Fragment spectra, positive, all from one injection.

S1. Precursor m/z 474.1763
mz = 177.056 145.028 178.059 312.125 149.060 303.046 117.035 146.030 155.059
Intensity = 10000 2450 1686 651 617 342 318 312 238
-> Best ion formula, uncertain: C24H28NO9+. Retention time: 3.1 min.
Peaks:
- 145.028 C9H5O2+
- 149.060 C9H9O2+
- 177.056 C10H9O3+
- 312.125 C18H18NO4+ loss of C6H10O5

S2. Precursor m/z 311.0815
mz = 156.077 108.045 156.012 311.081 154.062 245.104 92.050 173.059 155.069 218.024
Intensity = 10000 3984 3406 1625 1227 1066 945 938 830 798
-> Likely Sulfadimethoxine, COc1cc(NS(=O)(=O)c2ccc(N)cc2)nc(OC)n1 (C12H14N4O4S, [M+H]+). Class: Benzene and substituted derivatives. Retention time: 4.3 min.
Candidates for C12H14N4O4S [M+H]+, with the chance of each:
- Sulfadimethoxine, COc1cc(NS(=O)(=O)c2ccc(N)cc2)nc(OC)n1, p=79%
- sulphamoprine, COc1cc(OC)nc(NS(=O)(=O)c2ccc(N)cc2)n1, p=9%
- Sulfadoxine, COc1ncnc(NS(=O)(=O)c2ccc(N)cc2)c1OC, p=5%
- something else, p=7%
Peaks:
- 92.050 C6H6N+ (*c1ccc(N)cc1)
- 108.045 C6H6NO+
- 154.062 C6H8N3O2+ (*Nc1cc(OC)nc(OC)n1)
- 156.012 C6H6NO2S+ (*S(=O)(=O)c1ccc(N)cc1)
- 156.077 C6H10N3O2+ (*Nc1cc(OC)nc(OC)n1)
- 218.024 C6H8N3O4S+ (*S(=O)(=O)Nc1cc(OC)nc(OC)n1)
- 245.104 C12H13N4O2+ loss of H2O2S
- 311.081 precursor

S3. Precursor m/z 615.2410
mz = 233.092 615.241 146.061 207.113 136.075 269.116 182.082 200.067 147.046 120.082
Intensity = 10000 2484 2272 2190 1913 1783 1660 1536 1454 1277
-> Fragments with one fitting formula: 120.082 C8H10N+. Retention time: 3.5 min.

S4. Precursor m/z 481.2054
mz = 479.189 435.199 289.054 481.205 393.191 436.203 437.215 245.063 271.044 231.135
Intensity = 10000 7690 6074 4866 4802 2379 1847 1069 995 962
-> Mass differences fit CO2 to 437.215, CH2O2 to 435.199. Retention time: 4.2 min.

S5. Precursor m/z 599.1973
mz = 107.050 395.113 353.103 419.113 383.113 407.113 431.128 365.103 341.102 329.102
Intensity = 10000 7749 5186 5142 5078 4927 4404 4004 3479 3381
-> Likely Phloretin + C-Hex, C-Hex, O=C(CCc1ccc(O)cc1)c1c(O)c(C2OC(CO)C(O)C(O)C2O)c(O)c(C2OC(CO)C(O)C(O)C2O)c1O (C27H34O15, [M+H]+). Class: Linear 1,3-diarylpropanoids. Retention time: 3.8 min.
Candidates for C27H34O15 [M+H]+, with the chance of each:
- Phloretin + C-Hex, C-Hex, O=C(CCc1ccc(O)cc1)c1c(O)c(C2OC(CO)C(O)C(O)C2O)c(O)c(C2OC(CO)C(O)C(O)C2O)c1O, p=76%
- O=C(CCc1cc(C2OC(CO)C(O)C(O)C2O)c(O)c(C2OC(CO)C(O)C(O)C2O)c1)c1c(O)cc(O)cc1O, p=4%
- something else, p=20%
Peaks:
- 107.050 C7H7O+ hydroxybenzyl
- 329.102 C18H17O6+
- 341.102 C19H17O6+
- 419.113 C24H19O7+ loss of C3H16O8

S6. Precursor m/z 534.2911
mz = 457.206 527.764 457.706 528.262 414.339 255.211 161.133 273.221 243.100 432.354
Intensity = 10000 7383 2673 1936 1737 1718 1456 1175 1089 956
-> Fragments with one fitting formula: 161.133 C12H17+. Retention time: 4.2 min.

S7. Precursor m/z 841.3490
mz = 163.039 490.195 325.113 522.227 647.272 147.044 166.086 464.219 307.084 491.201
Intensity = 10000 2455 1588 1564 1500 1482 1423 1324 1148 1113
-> Best ion formula, uncertain: C41H53N4O15+. A better scan would help confirm this. Retention time: 4.2 min.
Candidates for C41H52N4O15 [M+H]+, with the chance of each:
- COC(=O)C1C(=O)c2c([nH]c(Cc3[nH]c(C=O)c(C)c3CCOC3OC(CO)C(O)C(O)C3O)c2C)C1c1[nH]c(CC2NC(=O)C(C(O)CO)=C2C)c(C)c1CCC(=O)O, p=17%
- something else, p=83%
Peaks:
- 147.044 C9H7O2+
- 163.039 C9H7O3+
- 166.086 C9H12NO2+
- 464.219 C26H30N3O5+
- 490.195 C21H32NO12+
- 522.227 C28H32N3O7+

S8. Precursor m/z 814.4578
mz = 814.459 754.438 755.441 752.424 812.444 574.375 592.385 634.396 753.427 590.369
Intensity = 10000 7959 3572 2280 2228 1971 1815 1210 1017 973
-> Mass differences fit C2H4O2 to 754.438, C6H12O6 to 634.396. Retention time: 4.0 min.

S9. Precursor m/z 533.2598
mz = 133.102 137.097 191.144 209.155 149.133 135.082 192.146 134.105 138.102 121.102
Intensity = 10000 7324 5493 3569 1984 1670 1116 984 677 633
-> Tentatively CC1=CC(=O)CC(C)(C)C1C=CC(C)OC1OC(CO)C(O)C(O)C1OC1OC(CO)C(O)C(O)C1O or a related isomer (C25H40O12, [M+H]+). Class: Fatty Acyls. Retention time: 3.7 min.
Candidates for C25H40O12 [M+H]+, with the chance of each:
- CC1=CC(=O)CC(C)(C)C1C=CC(C)OC1OC(CO)C(O)C(O)C1OC1OC(CO)C(O)C(O)C1O, p=12%
- CC1=CC(=O)CC(C)(C)C1C=CC(C)OC1OC(COC2OC(CO)C(O)C(O)C2O)C(O)C(O)C1O, p=11%
- something else, p=77%
Peaks:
- 121.102 C9H13+
- 133.102 C10H13+
- 135.082 C9H11O+
- 137.097 C9H13O+
- 149.133 C11H17+
- 191.144 C13H19O+
- 209.155 C13H21O2+

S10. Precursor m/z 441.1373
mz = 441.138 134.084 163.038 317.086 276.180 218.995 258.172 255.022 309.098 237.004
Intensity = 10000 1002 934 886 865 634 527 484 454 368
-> C18H26NaO11+; most likely C18H26O11 as [M+Na]+. No structure assigned. Retention time: 3.0 min.

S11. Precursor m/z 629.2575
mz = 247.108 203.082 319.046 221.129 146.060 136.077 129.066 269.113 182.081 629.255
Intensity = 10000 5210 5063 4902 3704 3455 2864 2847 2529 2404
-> Fragments with one fitting formula: 136.077 C8H10NO+. Retention time: 3.5 min.

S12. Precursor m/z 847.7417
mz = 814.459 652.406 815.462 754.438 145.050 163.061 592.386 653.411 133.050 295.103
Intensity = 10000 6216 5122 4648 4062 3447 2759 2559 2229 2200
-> No confident match or formula. Retention time: 4.0 min.

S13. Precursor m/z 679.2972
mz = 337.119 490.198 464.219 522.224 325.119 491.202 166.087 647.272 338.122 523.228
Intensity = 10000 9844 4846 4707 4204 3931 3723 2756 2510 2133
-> Tentatively Hv-NCC-1, COC(=O)C1C(=O)c2c([nH]c(Cc3[nH]c(C=O)c(C)c3CCO)c2C)C1c1[nH]c(CC2NC(=O)C(C(O)CO)=C2C)c(C)c1CCC(=O)O (C35H42N4O10, [M+H]+). Class: Tetrapyrroles and derivatives. Retention time: 4.3 min.
Candidates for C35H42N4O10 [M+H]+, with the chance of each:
- Hv-NCC-1, COC(=O)C1C(=O)c2c([nH]c(Cc3[nH]c(C=O)c(C)c3CCO)c2C)C1c1[nH]c(CC2NC(=O)C(C(O)CO)=C2C)c(C)c1CCC(=O)O, p=69%
- something else, p=31%
Peaks:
- 166.087 C9H12NO2+
- 325.119 C18H17N2O4+
- 337.119 C19H17N2O4+
- 464.219 C26H30N3O5+
- 490.198 C27H28N3O6+ loss of C8H15NO4
- 522.224 C28H32N3O7+ loss of C7H11NO3
- 647.272 C34H39N4O9+ loss of CH4O

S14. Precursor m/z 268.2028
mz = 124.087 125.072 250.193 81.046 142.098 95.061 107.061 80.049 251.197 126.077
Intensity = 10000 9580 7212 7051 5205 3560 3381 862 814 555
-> Tentatively CCCCCCCC(=O)NC(CO)Cc1cnc[nH]1 (C14H25N3O2, [M+H]+). Class: Fatty Acyls. Retention time: 3.8 min.
Candidates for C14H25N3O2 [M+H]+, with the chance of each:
- CCCCCCCC(=O)NC(CO)Cc1cnc[nH]1, p=64%
- something else, p=36%
Peaks:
- 80.049 C5H6N+ loss of C9H20N2O2
- 81.046 C4H5N2+ loss of C10H21NO2
- 95.061 C5H7N2+ loss of C9H19NO2
- 107.061 C6H7N2+ loss of C8H19NO2
- 124.087 C6H10N3+ loss of C8H16O2
- 125.072 C6H9N2O+ loss of C8H17NO
- 142.098 C6H12N3O+ loss of C8H14O
- 250.193 C14H24N3O+ loss of H2O

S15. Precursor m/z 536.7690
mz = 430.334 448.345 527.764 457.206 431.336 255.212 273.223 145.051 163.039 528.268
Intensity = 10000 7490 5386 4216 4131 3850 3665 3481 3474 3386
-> No annotation. Retention time: 4.1 min.

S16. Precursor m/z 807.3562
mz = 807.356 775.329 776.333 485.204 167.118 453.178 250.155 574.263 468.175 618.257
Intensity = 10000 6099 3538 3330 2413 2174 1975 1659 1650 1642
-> Mass differences fit CH4O to 775.329. Retention time: 3.9 min.

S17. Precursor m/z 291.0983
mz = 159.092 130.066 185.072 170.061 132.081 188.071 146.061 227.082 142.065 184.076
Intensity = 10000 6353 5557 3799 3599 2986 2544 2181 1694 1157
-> Tentatively Malonyltryptophan, O=C(O)CC(=O)NC(Cc1c[nH]c2ccccc12)C(=O)O (C14H14N2O5, [M+H]+). Class: Carboxylic acids and derivatives. Retention time: 3.5 min.
Candidates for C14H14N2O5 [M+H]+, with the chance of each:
- Malonyltryptophan, O=C(O)CC(=O)NC(Cc1c[nH]c2ccccc12)C(=O)O, p=67%
- something else, p=33%
Peaks:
- 130.066 C9H8N+ loss of C5H7NO5
- 132.081 C9H10N+ loss of C5H5NO5
- 142.065 C10H8N+ loss of C4H7NO5
- 146.061 C9H8NO+ loss of C5H7NO4
- 159.092 C10H11N2+ loss of C4H4O5
- 170.061 C11H8NO+ loss of C3H7NO4
- 184.076 C12H10NO+ loss of C2H5NO4
- 185.072 C11H9N2O+ loss of C3H6O4
- 188.071 C11H10NO2+ loss of C3H5NO3
- 227.082 C13H11N2O2+ loss of CH2O2 + H2O

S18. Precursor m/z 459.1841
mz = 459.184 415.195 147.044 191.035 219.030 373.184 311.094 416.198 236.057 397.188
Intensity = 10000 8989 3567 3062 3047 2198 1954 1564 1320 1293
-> C19H32NaO11+; most likely C19H32O11 as [M+Na]+. No structure assigned. A better scan would help confirm this. Retention time: 3.5 min.
Peaks:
- 147.044 C9H7O2+
- 191.035 C10H7O4+
- 219.030 C11H7O5+
- 373.184 C16H30NaO8+ loss of C3H2O3
- 415.195 C18H32NaO9+ loss of CO2
- 459.184 precursor

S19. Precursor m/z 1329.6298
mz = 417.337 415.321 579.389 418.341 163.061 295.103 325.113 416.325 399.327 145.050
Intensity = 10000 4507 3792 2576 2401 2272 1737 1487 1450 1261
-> Best ion formula, uncertain: C61H101O31+. Retention time: 4.4 min.
Peaks:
- 145.050 C6H9O4+
- 163.061 C6H11O5+
- 295.103 C11H19O9+
- 325.113 C12H21O10+
- 399.327 C27H43O2+
- 415.321 C27H43O3+
- 417.337 C27H45O3+

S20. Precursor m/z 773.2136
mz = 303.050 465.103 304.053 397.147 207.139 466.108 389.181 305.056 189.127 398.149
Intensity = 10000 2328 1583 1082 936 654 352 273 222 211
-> Tentatively CC1OC(OCC2OC(Oc3cc(O)c4c(=O)c(OC5OC(CO)C(O)C(O)C5O)c(-c5ccc(O)c(O)c5)oc4c3)C(O)C(O)C2O)C(O)C(O)C1O or a related isomer (C33H40O21, [M+H]+). Class: Flavonoids. Retention time: 3.1 min.
Peaks:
- 207.139 C13H19O2+
- 303.050 C15H11O7+
- 465.103 C21H21O12+

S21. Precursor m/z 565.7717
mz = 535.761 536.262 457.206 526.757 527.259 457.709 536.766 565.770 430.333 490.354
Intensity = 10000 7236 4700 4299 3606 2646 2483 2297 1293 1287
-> Mass differences fit CH2O to 535.761. Retention time: 4.2 min.

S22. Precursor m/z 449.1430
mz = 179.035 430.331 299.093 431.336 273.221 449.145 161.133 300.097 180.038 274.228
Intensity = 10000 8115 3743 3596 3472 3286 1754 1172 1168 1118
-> Fragments with one fitting formula: 161.133 C12H17+. Retention time: 3.9 min.

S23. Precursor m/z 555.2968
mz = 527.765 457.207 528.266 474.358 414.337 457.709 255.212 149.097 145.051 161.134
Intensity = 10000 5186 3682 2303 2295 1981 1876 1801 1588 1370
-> Fragments with one fitting formula: 161.134 C12H17+, 149.097 C10H13O+. Retention time: 4.3 min.

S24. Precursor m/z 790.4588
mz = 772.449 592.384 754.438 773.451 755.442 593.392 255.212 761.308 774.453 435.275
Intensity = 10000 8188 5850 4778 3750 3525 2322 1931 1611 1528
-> Mass differences fit H2O to 772.449, 2 H2O to 754.438. Retention time: 3.8 min.

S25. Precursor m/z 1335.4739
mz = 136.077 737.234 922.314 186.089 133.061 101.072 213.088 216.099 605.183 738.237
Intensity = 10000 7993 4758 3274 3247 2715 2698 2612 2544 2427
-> Fragments with one fitting formula: 136.077 C8H10NO+, 101.072 C4H9N2O+. Retention time: 3.4 min.

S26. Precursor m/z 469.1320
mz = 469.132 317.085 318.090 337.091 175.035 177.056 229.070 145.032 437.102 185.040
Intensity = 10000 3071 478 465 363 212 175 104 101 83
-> Likely Gaultherin, COC(=O)c1ccccc1OC1OC(COC2OCC(O)C(O)C2O)C(O)C(O)C1O or a close isomer (C19H26O12, [M+Na]+). Class: Organooxygen compounds. Retention time: 3.3 min.
Candidates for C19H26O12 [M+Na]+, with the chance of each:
- Gaultherin, COC(=O)c1ccccc1OC1OC(COC2OCC(O)C(O)C2O)C(O)C(O)C1O, p=40%
- something else, p=60%
Peaks:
- 177.056 C10H9O3+
- 229.070 C8H14NaO6+
- 317.085 C11H18NaO9+ loss of C8H8O3
- 337.091 C14H18NaO8+ loss of C5H8O4
- 469.132 precursor

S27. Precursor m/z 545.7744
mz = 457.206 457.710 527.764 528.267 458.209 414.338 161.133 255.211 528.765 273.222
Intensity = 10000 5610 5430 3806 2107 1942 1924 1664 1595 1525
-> Mass differences fit H2O to 527.764. Fragments with one fitting formula: 161.133 C12H17+. Retention time: 4.1 min.

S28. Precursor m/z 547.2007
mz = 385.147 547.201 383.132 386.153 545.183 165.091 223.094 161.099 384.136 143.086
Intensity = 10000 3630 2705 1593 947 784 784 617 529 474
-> Best ion formula, uncertain: C22H36NaO14+. Retention time: 3.4 min.
Peaks:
- 143.086 C11H11+
- 383.132 C16H24NaO9+ loss of C6H12O5
- 385.147 C16H26NaO9+ loss of C6H10O5
- 547.201 precursor

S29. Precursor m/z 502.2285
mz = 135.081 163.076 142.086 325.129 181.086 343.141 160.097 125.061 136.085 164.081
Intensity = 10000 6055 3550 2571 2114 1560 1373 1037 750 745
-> Best ion formula, uncertain: C23H36NO11+. Retention time: 3.5 min.
Peaks:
- 125.061 C7H9O2+
- 135.081 C9H11O+
- 142.086 C7H12NO2+
- 160.097 C7H14NO3+
- 163.076 C10H11O2+
- 181.086 C10H13O3+
- 325.129 C16H21O7+ loss of C7H15NO4
- 343.141 C16H23O8+ loss of C7H13NO3

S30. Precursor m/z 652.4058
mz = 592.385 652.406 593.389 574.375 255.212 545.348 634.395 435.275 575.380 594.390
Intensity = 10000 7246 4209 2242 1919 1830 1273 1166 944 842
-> C35H58NO10+; most likely C35H57NO10 as [M+H]+. No structure assigned. Retention time: 4.2 min.
Candidates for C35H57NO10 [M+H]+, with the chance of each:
- CC(=O)OC1CC(CO)CNC12OC1CC3C4CCC5CC(OC6OC(CO)C(O)C(O)C6O)CCC5(C)C4CCC3(C)C1C2C (in silico), p=21%
- something else, p=79%
Peaks:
- 255.212 C19H27+
- 435.275 C25H39O6+
- 545.348 C32H49O7+ loss of C3H9NO3
- 574.375 C33H52NO7+ loss of C2H6O3
- 592.385 C33H54NO8+ loss of C2H4O2
- 634.395 C35H56NO9+ loss of H2O
- 652.406 precursor

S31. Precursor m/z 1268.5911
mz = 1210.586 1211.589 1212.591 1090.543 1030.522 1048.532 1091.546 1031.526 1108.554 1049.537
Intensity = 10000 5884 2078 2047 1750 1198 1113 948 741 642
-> Tentatively CC(=O)OC1CC(COC2OC(CO)C(O)C(O)C2O)CNC12OC1CC3C4CCC5CC(OC6OC(CO)C(OC7OC(CO)C(OC8OC=C(O)C(O)C8O)C(O)C7OC7OC(CO)C(O)C(O)C7O)C(O)C6O)CCC5(C)C4CCC3(C)C1C2C or a related isomer (C58H93NO29, [M+H]+). Retention time: 4.0 min.
Peaks:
- 1030.522 C50H80NO21+
- 1031.526 C47H83O24+
- 1048.532 C50H82NO22+
- 1049.537 C47H85O25+
- 1090.543 C52H84NO23+ loss of C6H10O6
- 1091.546 C56H83O21+ loss of C2H11NO8
- 1108.554 C52H86NO24+ loss of C6H8O5
- 1210.586 C56H92NO27+ loss of C2H2O2

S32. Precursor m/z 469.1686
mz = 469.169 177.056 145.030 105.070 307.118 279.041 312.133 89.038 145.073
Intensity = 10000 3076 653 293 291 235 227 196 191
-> Best ion formula, uncertain: C20H30NaO11+. Retention time: 3.1 min.
Peaks:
- 105.070 C8H9+
- 145.030 C9H5O2+
- 177.056 C10H9O3+
- 469.169 precursor

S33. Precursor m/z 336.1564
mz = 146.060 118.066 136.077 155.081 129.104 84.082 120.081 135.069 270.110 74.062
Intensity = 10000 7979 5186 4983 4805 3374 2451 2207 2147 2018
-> Candidate ion formulas, none certain: C16H22N3O5+, score 0.88. Top candidate: [M+H]+ of C16H21N3O5. Assuming C16H22N3O5+: peaks explained: 270.110 C11H16N3O5+, 155.081 C7H11N2O2+, 146.060 C9H8NO+, 136.077 C8H10NO+, 120.081 C8H10N+, 118.066 C8H8N+, 84.082 C5H10N+. Retention time: 3.3 min.

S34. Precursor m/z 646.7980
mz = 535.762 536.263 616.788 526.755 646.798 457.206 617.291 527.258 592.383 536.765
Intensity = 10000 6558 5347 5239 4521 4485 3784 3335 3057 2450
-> Mass differences fit CH2O to 616.788. Retention time: 4.1 min.

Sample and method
Source given for the study: food metagenome
Acquired on: maXis
Extract: ethanol
Method: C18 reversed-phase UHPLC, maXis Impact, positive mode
Material: tomato
Title: Sytem wide MS class 2018 FoodOmics - Full
Repository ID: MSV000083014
